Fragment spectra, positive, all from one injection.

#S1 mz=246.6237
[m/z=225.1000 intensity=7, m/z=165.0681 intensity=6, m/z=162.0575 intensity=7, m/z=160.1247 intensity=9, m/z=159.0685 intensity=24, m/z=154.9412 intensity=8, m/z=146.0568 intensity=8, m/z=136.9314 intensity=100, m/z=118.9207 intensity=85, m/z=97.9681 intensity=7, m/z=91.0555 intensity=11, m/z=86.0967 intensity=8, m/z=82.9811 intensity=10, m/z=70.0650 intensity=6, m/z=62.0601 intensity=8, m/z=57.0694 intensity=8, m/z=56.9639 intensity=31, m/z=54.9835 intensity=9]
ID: No formula scored well. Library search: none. tR 982 s.

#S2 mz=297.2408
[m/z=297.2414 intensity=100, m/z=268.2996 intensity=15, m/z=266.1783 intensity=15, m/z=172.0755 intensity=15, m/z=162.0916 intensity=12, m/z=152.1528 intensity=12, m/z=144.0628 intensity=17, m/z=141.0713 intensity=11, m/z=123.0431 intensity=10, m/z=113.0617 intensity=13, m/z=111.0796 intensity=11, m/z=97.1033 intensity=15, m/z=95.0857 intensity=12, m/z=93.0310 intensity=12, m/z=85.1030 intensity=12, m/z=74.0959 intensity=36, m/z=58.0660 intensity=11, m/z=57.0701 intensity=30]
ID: Small ions: 95.0857 C7H11+, 74.0959 C4H12N+, 57.0701 C4H9+. No formula scored well. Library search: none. tR 1080 s.

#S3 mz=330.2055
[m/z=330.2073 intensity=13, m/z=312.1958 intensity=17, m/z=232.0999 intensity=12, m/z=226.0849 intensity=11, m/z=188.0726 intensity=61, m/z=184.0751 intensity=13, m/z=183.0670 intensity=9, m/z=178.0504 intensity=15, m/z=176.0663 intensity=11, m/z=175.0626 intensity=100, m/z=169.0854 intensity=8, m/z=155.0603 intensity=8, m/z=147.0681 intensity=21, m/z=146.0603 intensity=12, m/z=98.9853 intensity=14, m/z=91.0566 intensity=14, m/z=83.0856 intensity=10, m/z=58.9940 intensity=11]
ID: Tentative composition C20H28NO3+. Confidence 0.84. tR 1019 s.
Peak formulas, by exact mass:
- 83.0856 = C6H11+
- 146.0603 = C9H8NO+ (loss of C11H20O2)
- 147.0681 = C9H9NO+•
- 169.0854 = C9H13O3+ (loss of C11H15N)
- 175.0626 = C10H9NO2+•
- 178.0504 = C9H8NO3+ (loss of C11H20)
- 184.0751 = C12H10NO+ (loss of C8H18O2)
- 312.1958 = C20H26NO2+ (loss of H2O)
- 330.2073 = C20H28NO3+ (precursor)

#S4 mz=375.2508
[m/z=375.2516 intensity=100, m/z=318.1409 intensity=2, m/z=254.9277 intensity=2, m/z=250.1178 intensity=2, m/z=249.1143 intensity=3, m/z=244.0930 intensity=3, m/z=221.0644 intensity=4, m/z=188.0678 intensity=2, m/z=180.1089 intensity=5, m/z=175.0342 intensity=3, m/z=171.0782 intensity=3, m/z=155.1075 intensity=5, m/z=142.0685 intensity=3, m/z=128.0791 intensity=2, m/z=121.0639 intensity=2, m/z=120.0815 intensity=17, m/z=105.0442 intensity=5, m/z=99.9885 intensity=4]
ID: Small ions: 155.1075 C9H15O2+, 120.0815 C8H10N+. No formula scored well. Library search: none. tR 1042 s.

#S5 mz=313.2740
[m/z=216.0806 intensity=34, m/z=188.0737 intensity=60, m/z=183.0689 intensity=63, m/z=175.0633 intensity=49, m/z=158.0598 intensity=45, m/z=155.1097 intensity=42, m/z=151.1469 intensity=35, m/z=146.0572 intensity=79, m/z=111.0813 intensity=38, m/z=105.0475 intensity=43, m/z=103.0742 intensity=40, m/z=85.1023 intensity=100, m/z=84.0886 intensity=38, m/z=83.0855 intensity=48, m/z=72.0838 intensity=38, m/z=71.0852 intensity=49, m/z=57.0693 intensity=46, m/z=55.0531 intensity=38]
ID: Tentative composition C19H37O3+. Some main peaks are unassigned, so the spectrum may be mixed. tR 1080 s.

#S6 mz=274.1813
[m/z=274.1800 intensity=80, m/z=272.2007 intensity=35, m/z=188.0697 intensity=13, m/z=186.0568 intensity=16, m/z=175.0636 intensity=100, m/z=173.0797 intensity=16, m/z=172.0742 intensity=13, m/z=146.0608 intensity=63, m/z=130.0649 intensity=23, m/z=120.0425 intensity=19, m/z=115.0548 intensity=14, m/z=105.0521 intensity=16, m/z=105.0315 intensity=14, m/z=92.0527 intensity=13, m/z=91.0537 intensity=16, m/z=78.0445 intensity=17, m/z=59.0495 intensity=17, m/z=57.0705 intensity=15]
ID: Tentative composition C17H24NO2+. Confidence 0.61. tR 1048 s.
Peak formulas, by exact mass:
- 57.0705 = C4H9+
- 59.0495 = C3H7O+
- 91.0537 = C7H7+ (loss of C10H17NO2)
- 115.0548 = C9H7+ (loss of C8H17NO2)
- 130.0649 = C9H8N+ (loss of C8H16O2)
- 146.0608 = C9H8NO+ (loss of C8H16O)
- 175.0636 = C10H9NO2+•
- 274.1800 = C17H24NO2+ (precursor)
Ranked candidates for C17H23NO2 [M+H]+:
- 3-hydroxy-2-octyl-1H-quinolin-4-one, CCCCCCCCc1nc2ccccc2c(O)c1O (in silico), p=0.08
- 1-hydroxy-2-octylquinolin-4-one, CCCCCCCCc1cc(=O)c2ccccc2n1O, p=0.03
- something else, p=0.89

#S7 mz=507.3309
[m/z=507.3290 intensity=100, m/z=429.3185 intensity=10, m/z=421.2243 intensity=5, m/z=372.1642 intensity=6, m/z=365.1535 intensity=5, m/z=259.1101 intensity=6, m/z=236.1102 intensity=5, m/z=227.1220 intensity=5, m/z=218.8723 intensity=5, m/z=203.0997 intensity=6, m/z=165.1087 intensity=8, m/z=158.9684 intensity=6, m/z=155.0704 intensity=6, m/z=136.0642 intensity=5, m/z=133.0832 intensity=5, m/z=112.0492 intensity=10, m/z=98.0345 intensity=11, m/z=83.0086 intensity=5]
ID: Small ions: 155.0704 C8H11O3+, 98.0345 C3H4N3O+. No formula scored well. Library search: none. tR 1040 s.

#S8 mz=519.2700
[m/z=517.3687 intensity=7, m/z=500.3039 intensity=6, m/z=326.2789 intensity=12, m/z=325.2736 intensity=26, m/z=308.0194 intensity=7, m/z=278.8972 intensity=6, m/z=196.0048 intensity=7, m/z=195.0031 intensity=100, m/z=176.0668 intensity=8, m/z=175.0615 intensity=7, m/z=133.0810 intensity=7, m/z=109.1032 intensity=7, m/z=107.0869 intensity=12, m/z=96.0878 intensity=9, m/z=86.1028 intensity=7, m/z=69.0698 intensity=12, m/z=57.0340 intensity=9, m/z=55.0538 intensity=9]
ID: Tentative composition C23H45NaO9P+. Confidence 0.58. tR 1047 s.
Peak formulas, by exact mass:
- 55.0538 = C4H7+
- 57.0340 = C3H5O+
- 69.0698 = C5H9+
- 195.0031 = C3H9NaO6P+
- 325.2736 = C20H37O3+ (loss of C3H8NaO6P)

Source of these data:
Source: Pseudomonas aeruginosa
Acquired on: timsTOF Pro
Study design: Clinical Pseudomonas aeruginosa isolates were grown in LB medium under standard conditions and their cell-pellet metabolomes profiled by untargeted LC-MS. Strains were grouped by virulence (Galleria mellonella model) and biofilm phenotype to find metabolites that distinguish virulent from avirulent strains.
Material: bacterial cell pellet
Medium: LB medium
Time: grown to OD600 about 2
Extract: methanol
Strain: isolate MHH16563
Method: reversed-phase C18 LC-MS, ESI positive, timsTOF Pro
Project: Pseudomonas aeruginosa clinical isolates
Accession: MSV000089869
